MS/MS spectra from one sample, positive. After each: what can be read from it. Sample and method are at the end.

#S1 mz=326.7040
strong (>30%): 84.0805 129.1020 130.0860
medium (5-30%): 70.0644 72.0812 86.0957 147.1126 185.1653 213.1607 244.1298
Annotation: By mass alone: 86.0957 C5H12N+, 84.0805 C5H10N+, 72.0812 C4H10N+, 70.0644 C4H8N+. Often a marker: 84.0805 (lysine or pipecolate immonium), 70.0644 (proline immonium); isomers are possible. Observed at 522 s.

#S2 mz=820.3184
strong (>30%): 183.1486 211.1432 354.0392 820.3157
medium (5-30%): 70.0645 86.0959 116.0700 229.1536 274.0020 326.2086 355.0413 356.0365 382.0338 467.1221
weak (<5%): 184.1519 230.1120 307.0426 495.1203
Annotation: By mass alone: 116.0700 C5H10NO2+, 86.0959 C5H12N+, 70.0645 C4H8N+. Observed at 528 s.

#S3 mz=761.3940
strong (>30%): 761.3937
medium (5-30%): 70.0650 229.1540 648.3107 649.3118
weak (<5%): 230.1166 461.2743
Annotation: C37H54N8NaO8+; most likely C37H54N8O8 as [M+Na]+. No structure assigned. This ion alone may not settle the call. Observed at 557 s.
Peak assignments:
- 761.3937 precursor
- 230.1166 C14H16NO2+
- 70.0650 C4H8N+

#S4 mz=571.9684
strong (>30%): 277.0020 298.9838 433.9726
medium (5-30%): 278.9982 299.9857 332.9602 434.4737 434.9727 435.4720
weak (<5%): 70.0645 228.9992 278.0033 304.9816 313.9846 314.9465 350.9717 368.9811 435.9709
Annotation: Reads as inorganic or metal-containing ion. Observed at 579 s.

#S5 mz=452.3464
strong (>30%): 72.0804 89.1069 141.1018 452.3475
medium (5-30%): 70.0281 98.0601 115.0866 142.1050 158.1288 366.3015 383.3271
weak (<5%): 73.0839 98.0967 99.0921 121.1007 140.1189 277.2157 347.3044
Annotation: Formula candidates: C25H46N3O4+ 0.63. The first would be C25H45N3O4 as [M+H]+. Assuming C25H46N3O4+: fragment formulas: 383.3271 C22H43N2O3+, 366.3015 C22H40NO3+, 158.1288 C7H16N3O+, 141.1018 C7H13N2O+, 121.1007 C9H13+, 115.0866 C5H11N2O+, 98.0601 C5H8NO+, 89.1069 C4H13N2+, 72.0804 C4H10N+, 70.0281 C3H4NO+. Observed at 579 s.

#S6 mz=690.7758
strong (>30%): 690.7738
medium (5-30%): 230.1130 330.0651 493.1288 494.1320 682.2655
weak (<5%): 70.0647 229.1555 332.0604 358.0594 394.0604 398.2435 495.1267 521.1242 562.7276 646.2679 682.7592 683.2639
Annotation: By mass alone: 70.0647 C4H8N+. Often a marker: 70.0647 (proline immonium); isomers are possible. Observed at 585 s.

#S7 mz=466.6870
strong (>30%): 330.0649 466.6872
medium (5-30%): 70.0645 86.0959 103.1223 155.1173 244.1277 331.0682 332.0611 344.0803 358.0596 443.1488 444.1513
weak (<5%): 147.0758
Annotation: By mass alone: 147.0758 C5H11N2O3+, 103.1223 C5H15N2+, 86.0959 C5H12N+, 70.0645 C4H8N+. Often a marker: 86.0959 (leucine or isoleucine immonium); isomers are possible. Observed at 589 s.

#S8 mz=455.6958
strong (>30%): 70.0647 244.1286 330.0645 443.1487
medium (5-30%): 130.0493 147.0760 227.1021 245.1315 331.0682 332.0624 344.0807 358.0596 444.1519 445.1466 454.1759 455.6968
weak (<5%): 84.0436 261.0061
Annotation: By mass alone: 147.0760 C5H11N2O3+, 130.0493 C5H8NO3+, 70.0647 C4H8N+. Often a marker: 70.0647 (proline immonium); isomers are possible. Observed at 590 s.

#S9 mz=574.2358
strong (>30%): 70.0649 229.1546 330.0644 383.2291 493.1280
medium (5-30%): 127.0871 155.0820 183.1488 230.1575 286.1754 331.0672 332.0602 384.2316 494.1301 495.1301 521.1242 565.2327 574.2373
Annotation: Best ion formula, uncertain: C24H40N5O7S2+. Observed at 632 s.
Peak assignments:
- 574.2373 precursor
- 330.0644 C13H16NO7S+
- 286.1754 C13H24N3O4+
- 155.0820 C7H11N2O2+
- 127.0871 C6H11N2O+
- 70.0649 C4H8N+

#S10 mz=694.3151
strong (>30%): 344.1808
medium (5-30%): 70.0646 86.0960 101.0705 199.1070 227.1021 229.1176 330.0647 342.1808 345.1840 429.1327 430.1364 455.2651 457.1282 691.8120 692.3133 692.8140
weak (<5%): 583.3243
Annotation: By mass alone: 101.0705 C4H9N2O+, 86.0960 C5H12N+, 70.0646 C4H8N+. Observed at 658 s.

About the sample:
Organism or sample type: Burkholderia
Acquired on: impact
This injection: time: 24 h; medium: LB; extract: solid-phase extraction; strain: Burkholderia cenocepacia J2315
Study: Burkholderia trimethoprim LB
